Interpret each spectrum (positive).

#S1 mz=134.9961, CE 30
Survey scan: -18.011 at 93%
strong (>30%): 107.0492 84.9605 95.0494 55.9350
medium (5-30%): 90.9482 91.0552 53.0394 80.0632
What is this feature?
Not annotated. Retention 29.8 min.

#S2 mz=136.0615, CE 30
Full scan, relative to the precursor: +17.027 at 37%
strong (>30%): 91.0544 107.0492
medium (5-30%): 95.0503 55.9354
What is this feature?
Ion formula probably C5H6N5+. This scan alone may not settle the call. Retention 29.8 min.

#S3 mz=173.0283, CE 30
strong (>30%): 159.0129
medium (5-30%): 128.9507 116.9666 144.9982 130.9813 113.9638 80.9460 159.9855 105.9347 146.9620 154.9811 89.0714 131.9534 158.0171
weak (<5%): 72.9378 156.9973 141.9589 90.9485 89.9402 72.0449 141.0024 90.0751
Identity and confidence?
Likely inorganic or metal-containing ion. Retention 29.8 min.

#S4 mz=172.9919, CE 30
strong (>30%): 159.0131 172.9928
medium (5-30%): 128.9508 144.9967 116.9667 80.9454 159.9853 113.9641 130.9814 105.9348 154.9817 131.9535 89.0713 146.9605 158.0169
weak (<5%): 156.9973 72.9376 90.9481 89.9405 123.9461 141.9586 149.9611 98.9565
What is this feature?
Likely inorganic or metal-containing ion. Retention 29.8 min.

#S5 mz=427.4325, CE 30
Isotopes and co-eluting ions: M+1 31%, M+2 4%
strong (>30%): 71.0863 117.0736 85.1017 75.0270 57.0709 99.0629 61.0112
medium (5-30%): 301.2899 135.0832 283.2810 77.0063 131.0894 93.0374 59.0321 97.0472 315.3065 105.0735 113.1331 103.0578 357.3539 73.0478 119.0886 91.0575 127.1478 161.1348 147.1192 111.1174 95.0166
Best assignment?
Small ions: 113.1331 C8H17+, 111.1174 C8H15+, 85.1017 C6H13+, 71.0863 C5H11+. Ranked ion formulas (unconfirmed): C28H59S+, score 0.10. Retention 29.8 min.

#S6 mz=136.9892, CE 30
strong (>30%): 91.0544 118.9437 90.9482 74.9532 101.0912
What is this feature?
Likely inorganic or metal-containing ion. This scan alone may not settle the call. Retention 29.8 min.

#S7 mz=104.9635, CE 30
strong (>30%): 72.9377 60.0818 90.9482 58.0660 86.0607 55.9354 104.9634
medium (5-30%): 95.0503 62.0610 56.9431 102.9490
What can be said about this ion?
Probably not a sample metabolite as such: iron adduct ion, FeCH5O2+. Retention 29.8 min.

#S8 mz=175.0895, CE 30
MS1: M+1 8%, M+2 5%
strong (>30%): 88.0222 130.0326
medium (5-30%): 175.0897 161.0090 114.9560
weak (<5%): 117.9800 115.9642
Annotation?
Mass differences fit C2H7N to 130.0326. Main product ions: 130.0326 C5H8NOS+, 88.0222 C3H6NS+. Ion C7H15N2OS+, likely [M+H]+ of C7H14N2OS; structure open. Retention 29.8 min.
Ranked candidates for C7H14N2OS [M+H]+: N,N-dimethylmorpholine-4-carbothioamide, CN(C)C(=S)N1CCOCC1 (0.36); none of these (0.64)

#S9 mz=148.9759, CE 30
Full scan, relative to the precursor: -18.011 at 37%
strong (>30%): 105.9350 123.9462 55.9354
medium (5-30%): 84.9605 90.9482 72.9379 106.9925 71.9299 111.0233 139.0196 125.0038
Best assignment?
Likely inorganic or metal-containing ion. Retention 29.8 min.

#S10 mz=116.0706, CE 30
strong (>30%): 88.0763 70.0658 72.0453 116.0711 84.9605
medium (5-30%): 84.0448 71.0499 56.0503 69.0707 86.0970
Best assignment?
Mass differences fit CO to 88.0763, CH4O to 84.0448, CH3NO to 71.0499, CH2O2 to 70.0658. Main product ions: 88.0763 C4H10NO+, 84.0448 C4H6NO+, 72.0453 C3H6NO+, 70.0658 C4H8N+. Ion C5H10NO2+, likely [M+H]+ of C5H9NO2; structure open. Retention 29.8 min.

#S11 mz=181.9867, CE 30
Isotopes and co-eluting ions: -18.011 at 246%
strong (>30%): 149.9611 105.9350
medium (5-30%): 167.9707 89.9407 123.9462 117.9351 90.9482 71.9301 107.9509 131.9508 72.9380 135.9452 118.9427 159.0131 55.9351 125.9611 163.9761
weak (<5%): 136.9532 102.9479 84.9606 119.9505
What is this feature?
Likely inorganic or metal-containing ion. Retention 29.8 min.

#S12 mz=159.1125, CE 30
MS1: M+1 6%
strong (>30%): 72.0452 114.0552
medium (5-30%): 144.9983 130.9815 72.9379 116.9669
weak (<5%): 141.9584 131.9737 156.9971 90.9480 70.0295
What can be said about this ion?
Mass differences fit C2H7N to 114.0552. Peaks explained: 114.0552 C5H8NO2+, 72.0452 C3H6NO+. Tentatively N,N-dimethylmorpholine-4-carboxamide, CN(C)C(=O)N1CCOCC1 or a related isomer (C7H14N2O2, [M+H]+). Retention 29.8 min.
Ranked candidates for C7H14N2O2 [M+H]+: N,N-dimethylmorpholine-4-carboxamide, CN(C)C(=O)N1CCOCC1 (0.48); none of these (0.52)

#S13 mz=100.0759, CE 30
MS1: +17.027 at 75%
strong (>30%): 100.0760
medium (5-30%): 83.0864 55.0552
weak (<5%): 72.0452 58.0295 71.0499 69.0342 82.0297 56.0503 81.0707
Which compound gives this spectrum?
Mass differences fit C2H4 to 72.0452, CH5N to 69.0342, C3H6 to 58.0295, CH3NO to 55.0552. Fragment formulas: 72.0452 C3H6NO+, 58.0295 C2H4NO+, 55.0552 C4H7+. Ion formula probably C5H10NO+. Retention 29.8 min.

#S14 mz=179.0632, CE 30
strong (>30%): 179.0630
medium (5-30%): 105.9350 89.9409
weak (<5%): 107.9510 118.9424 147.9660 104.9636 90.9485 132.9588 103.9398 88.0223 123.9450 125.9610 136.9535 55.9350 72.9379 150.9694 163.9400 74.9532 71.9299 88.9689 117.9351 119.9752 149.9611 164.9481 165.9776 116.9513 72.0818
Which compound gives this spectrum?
Likely inorganic or metal-containing ion. Retention 29.8 min.

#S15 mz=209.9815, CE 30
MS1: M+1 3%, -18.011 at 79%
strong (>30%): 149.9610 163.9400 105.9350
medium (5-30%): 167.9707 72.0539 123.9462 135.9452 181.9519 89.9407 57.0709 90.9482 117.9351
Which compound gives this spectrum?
Likely inorganic or metal-containing ion. Retention 29.8 min.

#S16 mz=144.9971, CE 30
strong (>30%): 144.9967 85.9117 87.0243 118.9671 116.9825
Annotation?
Likely inorganic or metal-containing ion. Retention 29.8 min.

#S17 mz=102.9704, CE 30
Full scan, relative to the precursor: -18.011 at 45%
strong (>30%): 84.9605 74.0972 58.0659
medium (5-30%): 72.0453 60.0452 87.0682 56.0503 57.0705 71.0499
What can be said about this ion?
Mass differences fit H2O to 84.9605. Retention 29.8 min.

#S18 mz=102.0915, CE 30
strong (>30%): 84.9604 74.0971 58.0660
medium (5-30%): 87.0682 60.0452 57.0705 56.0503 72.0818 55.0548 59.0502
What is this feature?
Mass differences fit CO to 74.0971, C3H6 to 60.0452, CH3NO to 57.0705, C2H6O to 56.0503. Peaks explained: 74.0971 C4H12N+, 60.0452 C2H6NO+, 58.0660 C3H8N+. Ion formula probably C5H12NO+. Retention 29.8 min.

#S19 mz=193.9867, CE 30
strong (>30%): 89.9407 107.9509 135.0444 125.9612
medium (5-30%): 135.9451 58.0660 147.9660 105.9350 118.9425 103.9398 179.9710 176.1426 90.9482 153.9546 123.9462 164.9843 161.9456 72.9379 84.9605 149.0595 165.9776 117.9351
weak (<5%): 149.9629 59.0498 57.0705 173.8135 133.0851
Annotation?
Likely inorganic or metal-containing ion. The spectrum may be mixed. Retention 29.8 min.

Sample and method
Source: Homo sapiens
Mass spectrometer: Agilent 6545 QTOF
Material: breast cancer cells
Extract: 80% methanol
Strain: MDA-MB-231
Genotype: control (empty vector)
Run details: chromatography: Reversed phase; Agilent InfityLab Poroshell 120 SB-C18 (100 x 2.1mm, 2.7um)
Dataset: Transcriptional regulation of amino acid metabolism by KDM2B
